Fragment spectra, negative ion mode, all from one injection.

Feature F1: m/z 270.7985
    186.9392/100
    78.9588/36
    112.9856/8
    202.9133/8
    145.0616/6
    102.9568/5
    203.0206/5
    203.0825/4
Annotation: Reads as inorganic or metal-containing ion.

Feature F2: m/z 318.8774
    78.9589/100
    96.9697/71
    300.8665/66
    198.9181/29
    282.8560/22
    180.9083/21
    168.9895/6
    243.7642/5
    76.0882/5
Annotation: Reads as inorganic or metal-containing ion.

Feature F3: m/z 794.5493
    281.2486/100 C18H33O2-
    255.2333/46 C16H31O2-
    744.5593/11
    585.2503/6
    94.0129/6
    177.1313/5
    175.8676/5
    66.9361/5
    101.0056/5
Annotation: Best ion formula, uncertain: C42H82ClNO8P-.

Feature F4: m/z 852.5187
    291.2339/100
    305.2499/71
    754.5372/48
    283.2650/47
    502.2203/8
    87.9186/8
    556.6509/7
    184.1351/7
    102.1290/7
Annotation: Neutral losses: H3PO4 to 754.5372. No formula scored well. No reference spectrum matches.

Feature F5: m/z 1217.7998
    152.9962/100 C3H6O5P-
    1217.8046/26 C65H119O16P2- precursor
    281.2491/26 C18H33O2-
    406.9052/17 C7H5O16P2-
    460.7917/15
    300.9881/13 C7H11O9P2-
    132.0244/12
Annotation: Best ion formula, uncertain: C65H119O16P2-.

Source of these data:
Organism or sample type: Homo sapiens
Acquired on: Thermo Q Exactive Orbitrap
Material: LNCaP AI cells
Extract: butanol-methanol (1:1)
Method: negative polarity, reversed-phase C18
Strain: LNCaP AI
Run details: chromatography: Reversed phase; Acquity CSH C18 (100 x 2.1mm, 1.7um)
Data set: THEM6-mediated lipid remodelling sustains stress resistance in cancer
